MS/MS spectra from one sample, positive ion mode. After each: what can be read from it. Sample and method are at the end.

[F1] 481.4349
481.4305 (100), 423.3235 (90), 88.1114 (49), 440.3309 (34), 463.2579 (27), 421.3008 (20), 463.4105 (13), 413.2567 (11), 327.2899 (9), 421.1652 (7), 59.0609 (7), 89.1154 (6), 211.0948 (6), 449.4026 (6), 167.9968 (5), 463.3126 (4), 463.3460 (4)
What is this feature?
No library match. No formula scored well. By mass alone: 88.1114 C5H14N+, 59.0609 C2H7N2+. Retention time: 222 s.

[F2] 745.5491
745.5450 (100, C38H79N2NaO8P+ (precursor)), 686.4713 (26, C35H70NNaO8P+ loss of C3H9N), 562.4780 (25, C33H65NNaO4+), 727.5142 (1), 540.4989 (1, C33H66NO4+), 184.0723 (1)
Which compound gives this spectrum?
Tentatively the lipid SM 33:0;O4 (C38H79N2O8P, [M+Na]+). Another ion of the same compound would help confirm this. Estimated probability 0.65. Retention time: 230 s.

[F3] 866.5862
866.5855 (100, C48H85NO10P+ (precursor)), 848.5774 (12, C48H83NO9P+ loss of H2O), 184.0722 (8, C5H15NO4P+), 681.5040 (2), 807.4923 (2), 808.5353 (1), 683.5112 (1), 683.4682 (1), 808.4929 (1)
What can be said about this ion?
Best ion formula, uncertain: C48H85NO10P+. Estimated probability 0.61. Retention time: 231 s.

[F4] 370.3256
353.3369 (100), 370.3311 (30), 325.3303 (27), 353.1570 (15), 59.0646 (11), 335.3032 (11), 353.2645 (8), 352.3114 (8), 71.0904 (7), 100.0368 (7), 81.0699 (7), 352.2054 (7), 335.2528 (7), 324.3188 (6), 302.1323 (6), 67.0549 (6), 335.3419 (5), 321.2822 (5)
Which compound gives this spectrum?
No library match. No formula scored well. By mass alone: 81.0699 C6H9+, 67.0549 C5H7+. Retention time: 231 s.

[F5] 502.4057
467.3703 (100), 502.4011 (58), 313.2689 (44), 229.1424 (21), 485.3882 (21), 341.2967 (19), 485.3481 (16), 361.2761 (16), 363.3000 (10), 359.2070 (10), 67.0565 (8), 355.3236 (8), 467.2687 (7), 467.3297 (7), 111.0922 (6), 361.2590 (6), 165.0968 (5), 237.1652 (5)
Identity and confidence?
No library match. No formula scored well. Precursor loses H2O + NH3 to 467.3703. By mass alone: 111.0922 C6H11N2+. Retention time: 232 s.

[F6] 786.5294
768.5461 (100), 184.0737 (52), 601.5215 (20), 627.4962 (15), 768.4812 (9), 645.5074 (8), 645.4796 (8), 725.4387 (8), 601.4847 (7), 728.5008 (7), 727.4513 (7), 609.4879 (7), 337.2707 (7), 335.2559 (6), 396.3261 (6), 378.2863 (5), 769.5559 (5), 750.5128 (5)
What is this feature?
Best ion formula, uncertain: C42H77NO10P+. Retention time: 261 s.

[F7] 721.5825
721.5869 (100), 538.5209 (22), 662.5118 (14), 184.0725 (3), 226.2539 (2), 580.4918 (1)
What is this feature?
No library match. Candidate ion formulas, none certain: C39H82N2O7P+ (94% of fragment height). Precursor loses C3H9N to 662.5118. Retention time: 275 s.

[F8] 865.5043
865.5008 (100, C48H75NaO10P+ (precursor)), 505.2328 (15), 481.2297 (12, C23H39NaO7P+), 407.2532 (3), 806.5027 (2), 383.2579 (1, C25H35O3+), 385.2723 (1), 184.0728 (1), 361.2748 (1, C23H37O3+), 862.7403 (1), 682.5206 (1), 848.5252 (1), 847.5089 (1)
What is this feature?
Best ion formula, uncertain: C48H75NaO10P+. Retention time: 282 s.

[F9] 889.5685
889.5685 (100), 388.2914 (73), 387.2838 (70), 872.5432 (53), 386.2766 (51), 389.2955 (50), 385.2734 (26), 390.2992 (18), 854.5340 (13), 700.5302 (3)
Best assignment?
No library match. No formula scored well. Precursor loses NH3 to 872.5432, H2O + NH3 to 854.5340. Retention time: 285 s.

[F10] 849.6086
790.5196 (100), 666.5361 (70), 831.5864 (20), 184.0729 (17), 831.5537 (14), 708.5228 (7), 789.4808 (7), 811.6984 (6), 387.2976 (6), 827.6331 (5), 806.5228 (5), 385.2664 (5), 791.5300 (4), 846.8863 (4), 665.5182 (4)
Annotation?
Best ion formula, uncertain: C48H86N2O8P+. Another ion of the same compound would help confirm this. Retention time: 294 s.

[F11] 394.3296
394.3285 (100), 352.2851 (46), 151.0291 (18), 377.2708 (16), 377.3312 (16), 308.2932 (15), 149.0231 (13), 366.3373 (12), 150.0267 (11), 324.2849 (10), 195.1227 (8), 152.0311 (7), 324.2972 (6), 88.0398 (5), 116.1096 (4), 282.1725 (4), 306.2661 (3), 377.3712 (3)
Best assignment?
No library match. No formula scored well. By mass alone: 88.0398 C3H6NO2+. Retention time: 298 s.

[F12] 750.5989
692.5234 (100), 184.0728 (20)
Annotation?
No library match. Candidate ion formulas, none certain: C41H85NO8P+ (85% of fragment height). The first would be C41H84NO8P as [M+H]+. Under C41H85NO8P+: peaks explained: 692.5234 C37H75NO8P+, 184.0728 C5H15NO4P+. Retention time: 327 s.

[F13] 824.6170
639.5350 (100), 766.5740 (62, C44H81NO7P+ loss of C3H6O), 683.5634 (18, C44H75O5+), 184.0723 (16, C5H15NO4P+), 526.2915 (8, C27H45NO7P+), 385.2737 (6, C25H37O3+), 629.5406 (5), 625.5178 (4)
What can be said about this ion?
C47H87NO8P+; most likely C47H86NO8P as [M+H]+. No structure assigned. Estimated probability 0.70. Retention time: 363 s.

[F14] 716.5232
575.5016 (100, C37H67O4+), 184.0724 (28, C5H15NO4P+)
What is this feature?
Best ion formula, uncertain: C39H75NO8P+. Estimated probability 0.87. Retention time: 379 s.

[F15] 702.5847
540.5318 (100, C34H70NO3+), 522.5236 (65, C34H68NO2+), 702.5845 (56, C40H80NO8+ (precursor)), 284.2923 (7)
What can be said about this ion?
Probably HexCer 34:0;O2, C40H79NO8, as [M+H]+. Estimated probability 0.75. Retention time: 384 s.

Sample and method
Sample origin: Mus musculus
This injection: method: QTOF positive mode; material: macrophages; genotype: wild type
Project: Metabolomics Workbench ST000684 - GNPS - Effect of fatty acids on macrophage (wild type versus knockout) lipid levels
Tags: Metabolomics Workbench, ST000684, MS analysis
